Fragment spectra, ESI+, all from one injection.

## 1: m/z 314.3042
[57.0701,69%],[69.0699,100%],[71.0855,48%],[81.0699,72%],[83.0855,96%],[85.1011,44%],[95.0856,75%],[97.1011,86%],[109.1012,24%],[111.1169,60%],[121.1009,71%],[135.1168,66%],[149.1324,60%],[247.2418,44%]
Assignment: Likely formula C19H36O2 ([M+NH4]+, ion C19H40NO2+). Likely class: Fatty Acyls. Eluted at 32.8 min.
Peak formulas, by exact mass: 57.0701 C4H9+; 69.0699 C5H9+; 71.0855 C5H11+; 81.0699 C6H9+; 83.0855 C6H11+; 85.1011 C6H13+; 95.0856 C7H11+; 97.1011 C7H13+; 109.1012 C8H13+; 111.1169 C8H15+; 121.1009 C9H13+; 135.1168 C10H15+; 149.1324 C11H17+; 247.2418 C18H31+

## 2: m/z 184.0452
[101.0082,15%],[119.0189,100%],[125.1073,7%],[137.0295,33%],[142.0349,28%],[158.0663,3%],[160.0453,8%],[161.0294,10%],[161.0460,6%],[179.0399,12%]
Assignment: Probably not a sample metabolite as such: magnesium adduct ion, MgC6H10NO4+. Eluted at 32.8 min.

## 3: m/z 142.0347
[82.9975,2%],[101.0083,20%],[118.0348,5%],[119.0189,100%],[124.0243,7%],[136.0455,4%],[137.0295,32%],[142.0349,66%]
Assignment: Probably not a sample metabolite as such: magnesium adduct ion, MgC4H8NO3+. Eluted at 32.8 min.

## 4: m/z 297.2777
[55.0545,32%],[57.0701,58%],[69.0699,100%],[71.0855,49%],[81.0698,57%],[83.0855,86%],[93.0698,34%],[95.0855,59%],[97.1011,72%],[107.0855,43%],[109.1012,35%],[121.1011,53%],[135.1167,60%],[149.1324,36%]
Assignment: Tentatively the lipid FA 18:1 methyl ester (C19H36O2, [M+H]+). Eluted at 32.8 min.
Peak formulas, by exact mass: 55.0545 C4H7+; 57.0701 C4H9+; 69.0699 C5H9+; 71.0855 C5H11+; 81.0698 C6H9+; 83.0855 C6H11+; 93.0698 C7H9+; 95.0855 C7H11+; 97.1011 C7H13+; 107.0855 C8H11+; 109.1012 C8H13+; 121.1011 C9H13+; 135.1167 C10H15+; 149.1324 C11H17+

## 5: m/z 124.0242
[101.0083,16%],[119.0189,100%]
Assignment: Probably not a sample metabolite as such: magnesium adduct ion, MgC4H6NO2+. Eluted at 32.8 min.

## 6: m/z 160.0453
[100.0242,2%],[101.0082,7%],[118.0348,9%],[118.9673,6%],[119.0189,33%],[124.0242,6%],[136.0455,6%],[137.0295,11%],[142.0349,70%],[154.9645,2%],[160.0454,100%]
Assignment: Probably not a sample metabolite as such: magnesium adduct ion, MgC4H10NO4+. Eluted at 32.8 min.

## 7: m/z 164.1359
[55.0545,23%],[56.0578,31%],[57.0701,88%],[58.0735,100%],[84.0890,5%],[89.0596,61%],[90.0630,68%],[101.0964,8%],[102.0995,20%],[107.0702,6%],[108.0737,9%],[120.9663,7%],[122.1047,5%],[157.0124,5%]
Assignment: No confident formula. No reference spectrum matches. Eluted at 32.9 min.

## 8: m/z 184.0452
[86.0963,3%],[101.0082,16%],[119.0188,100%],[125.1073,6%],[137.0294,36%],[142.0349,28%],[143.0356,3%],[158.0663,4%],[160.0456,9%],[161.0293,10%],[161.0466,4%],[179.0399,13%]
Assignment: Probably not a sample metabolite as such: magnesium adduct ion, MgC6H10NO4+. Eluted at 32.9 min.

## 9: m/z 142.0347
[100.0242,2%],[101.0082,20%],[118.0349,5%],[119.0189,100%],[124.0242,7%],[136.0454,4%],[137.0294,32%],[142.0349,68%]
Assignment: Probably not a sample metabolite as such: magnesium adduct ion, MgC4H8NO3+. Eluted at 32.9 min.

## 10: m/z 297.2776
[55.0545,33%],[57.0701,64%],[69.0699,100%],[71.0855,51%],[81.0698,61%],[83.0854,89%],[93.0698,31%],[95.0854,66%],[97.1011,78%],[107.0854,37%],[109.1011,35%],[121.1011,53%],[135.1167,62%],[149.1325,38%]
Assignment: Tentatively the lipid FA 18:1 methyl ester (C19H36O2, [M+H]+). Eluted at 32.9 min.
Peak formulas, by exact mass: 55.0545 C4H7+; 57.0701 C4H9+; 69.0699 C5H9+; 71.0855 C5H11+; 81.0698 C6H9+; 83.0854 C6H11+; 93.0698 C7H9+; 95.0854 C7H11+; 97.1011 C7H13+; 107.0854 C8H11+; 109.1011 C8H13+; 121.1011 C9H13+; 135.1167 C10H15+; 149.1325 C11H17+

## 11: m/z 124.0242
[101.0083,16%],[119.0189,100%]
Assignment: Probably not a sample metabolite as such: magnesium adduct ion, MgC4H6NO2+. Eluted at 33.0 min.

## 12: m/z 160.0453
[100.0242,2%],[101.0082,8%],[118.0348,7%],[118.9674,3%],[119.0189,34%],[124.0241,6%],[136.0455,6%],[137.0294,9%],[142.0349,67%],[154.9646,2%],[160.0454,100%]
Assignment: Probably not a sample metabolite as such: magnesium adduct ion, MgC4H10NO4+. Eluted at 33.0 min.

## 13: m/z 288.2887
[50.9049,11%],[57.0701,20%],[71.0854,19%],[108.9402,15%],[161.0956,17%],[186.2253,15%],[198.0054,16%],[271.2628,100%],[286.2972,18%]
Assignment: [M+NH4]+ of C17H34O2; a weak lead is FA 17:0, CCCCCCCCCCCCCCCCC(=O)O or something close to it. Eluted at 33.0 min.
Chance of each structure for C17H34O2 [M+NH4]+: FA 17:0, CCCCCCCCCCCCCCCCC(=O)O: 0.46; 2,9,13-trimethyltetradecanoic acid, CC(C)CCCC(C)CCCCCCC(C)C(=O)O: 0.04; something else: 0.50
Peak formulas, by exact mass: 57.0701 C4H9+; 71.0854 C5H11+; 271.2628 C17H35O2+

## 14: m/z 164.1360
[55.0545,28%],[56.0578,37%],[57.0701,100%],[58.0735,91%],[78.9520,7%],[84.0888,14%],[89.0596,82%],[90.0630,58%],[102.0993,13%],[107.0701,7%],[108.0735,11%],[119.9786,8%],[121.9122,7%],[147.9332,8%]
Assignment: Mass differences fit C4H8 to 108.0735. No confident formula. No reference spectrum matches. Eluted at 33.0 min.

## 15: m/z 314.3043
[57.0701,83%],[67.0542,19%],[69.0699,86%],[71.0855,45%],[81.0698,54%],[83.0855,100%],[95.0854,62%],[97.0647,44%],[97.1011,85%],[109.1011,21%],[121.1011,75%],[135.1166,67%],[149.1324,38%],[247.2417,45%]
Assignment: Likely formula C19H36O2 ([M+NH4]+, ion C19H40NO2+). Likely class: Fatty Acyls. Eluted at 33.0 min.
Peak formulas, by exact mass: 57.0701 C4H9+; 67.0542 C5H7+; 69.0699 C5H9+; 71.0855 C5H11+; 81.0698 C6H9+; 83.0855 C6H11+; 95.0854 C7H11+; 97.0647 C6H9O+; 97.1011 C7H13+; 109.1011 C8H13+; 121.1011 C9H13+; 135.1166 C10H15+; 149.1324 C11H17+; 247.2417 C18H31+

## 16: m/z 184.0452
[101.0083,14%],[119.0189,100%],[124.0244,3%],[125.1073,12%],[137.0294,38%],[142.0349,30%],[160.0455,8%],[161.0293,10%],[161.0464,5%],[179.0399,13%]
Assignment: Probably not a sample metabolite as such: magnesium adduct ion, MgC6H10NO4+. Eluted at 33.0 min.

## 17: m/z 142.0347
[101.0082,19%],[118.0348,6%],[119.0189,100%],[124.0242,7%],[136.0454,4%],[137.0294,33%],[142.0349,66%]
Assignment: Probably not a sample metabolite as such: magnesium adduct ion, MgC4H8NO3+. Eluted at 33.0 min.

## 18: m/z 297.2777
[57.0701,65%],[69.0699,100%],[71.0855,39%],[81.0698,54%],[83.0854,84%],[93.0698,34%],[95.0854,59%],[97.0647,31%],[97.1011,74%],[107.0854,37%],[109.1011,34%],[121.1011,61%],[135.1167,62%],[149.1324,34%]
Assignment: Tentatively the lipid FA 18:1 methyl ester (C19H36O2, [M+H]+). Eluted at 33.1 min.
Peak formulas, by exact mass: 57.0701 C4H9+; 69.0699 C5H9+; 71.0855 C5H11+; 81.0698 C6H9+; 83.0854 C6H11+; 93.0698 C7H9+; 95.0854 C7H11+; 97.0647 C6H9O+; 97.1011 C7H13+; 107.0854 C8H11+; 109.1011 C8H13+; 121.1011 C9H13+; 135.1167 C10H15+; 149.1324 C11H17+

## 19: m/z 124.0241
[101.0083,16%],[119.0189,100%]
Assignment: Probably not a sample metabolite as such: magnesium adduct ion, MgC4H6NO2+. Eluted at 33.1 min.

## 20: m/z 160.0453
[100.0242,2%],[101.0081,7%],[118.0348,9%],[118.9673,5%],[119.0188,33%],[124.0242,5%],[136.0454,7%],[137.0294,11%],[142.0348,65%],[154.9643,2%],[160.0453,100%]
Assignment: Probably not a sample metabolite as such: magnesium adduct ion, MgC4H10NO4+. Eluted at 33.1 min.

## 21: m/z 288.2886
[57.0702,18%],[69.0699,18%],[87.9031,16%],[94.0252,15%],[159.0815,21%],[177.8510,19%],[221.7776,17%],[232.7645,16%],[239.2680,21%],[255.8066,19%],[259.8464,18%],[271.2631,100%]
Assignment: Composition C17H38NO2+; not identified further. Eluted at 33.1 min.

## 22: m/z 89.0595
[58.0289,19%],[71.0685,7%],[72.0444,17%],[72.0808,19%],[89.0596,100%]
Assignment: Tentative composition C4H9O2+. This ion alone may not settle the call. Eluted at 33.1 min.

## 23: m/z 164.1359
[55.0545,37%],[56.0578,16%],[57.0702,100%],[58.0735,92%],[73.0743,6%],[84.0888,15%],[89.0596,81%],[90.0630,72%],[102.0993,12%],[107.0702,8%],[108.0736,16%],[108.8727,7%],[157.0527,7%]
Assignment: Mass differences fit C4H8 to 108.0736. No confident formula. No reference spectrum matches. Eluted at 33.1 min.

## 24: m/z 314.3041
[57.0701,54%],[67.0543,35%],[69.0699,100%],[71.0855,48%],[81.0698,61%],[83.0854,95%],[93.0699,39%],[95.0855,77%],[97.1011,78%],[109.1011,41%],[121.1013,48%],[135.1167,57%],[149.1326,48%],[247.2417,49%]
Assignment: Likely formula C19H36O2 ([M+NH4]+, ion C19H40NO2+). Likely class: Fatty Acyls. Eluted at 33.1 min.
Peak formulas, by exact mass: 57.0701 C4H9+; 67.0543 C5H7+; 69.0699 C5H9+; 71.0855 C5H11+; 81.0698 C6H9+; 83.0854 C6H11+; 93.0699 C7H9+; 95.0855 C7H11+; 97.1011 C7H13+; 109.1011 C8H13+; 121.1013 C9H13+; 135.1167 C10H15+; 149.1326 C11H17+; 247.2417 C18H31+

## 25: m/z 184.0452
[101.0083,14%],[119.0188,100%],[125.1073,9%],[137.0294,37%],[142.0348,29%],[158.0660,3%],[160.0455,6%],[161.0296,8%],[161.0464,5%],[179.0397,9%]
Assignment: Probably not a sample metabolite as such: magnesium adduct ion, MgC6H10NO4+. Eluted at 33.1 min.

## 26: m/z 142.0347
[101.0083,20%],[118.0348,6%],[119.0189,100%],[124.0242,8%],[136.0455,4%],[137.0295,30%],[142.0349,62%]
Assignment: Probably not a sample metabolite as such: magnesium adduct ion, MgC4H8NO3+. Eluted at 33.2 min.

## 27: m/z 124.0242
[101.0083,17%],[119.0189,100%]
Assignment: Probably not a sample metabolite as such: magnesium adduct ion, MgC4H6NO2+. A better scan would help confirm this. Eluted at 33.2 min.

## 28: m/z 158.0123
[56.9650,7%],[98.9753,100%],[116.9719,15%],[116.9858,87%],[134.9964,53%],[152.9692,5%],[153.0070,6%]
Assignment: Probably not a sample metabolite as such: calcium adduct ion, CaC4H8NO3+. Eluted at 33.2 min.

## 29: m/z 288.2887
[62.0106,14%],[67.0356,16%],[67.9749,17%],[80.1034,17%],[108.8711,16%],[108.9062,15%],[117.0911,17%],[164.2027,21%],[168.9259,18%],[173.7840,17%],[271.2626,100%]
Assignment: Composition C17H38NO2+; not identified further. Eluted at 33.2 min.

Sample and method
Source: Mus musculus
MS platform: Thermo Exactive Plus Orbitrap
Time: 9 h
Method: HILIC, positive mode
Treatment: cystine starvation plus LPS
Material: bone marrow-derived macrophages
Genotype: wild type
This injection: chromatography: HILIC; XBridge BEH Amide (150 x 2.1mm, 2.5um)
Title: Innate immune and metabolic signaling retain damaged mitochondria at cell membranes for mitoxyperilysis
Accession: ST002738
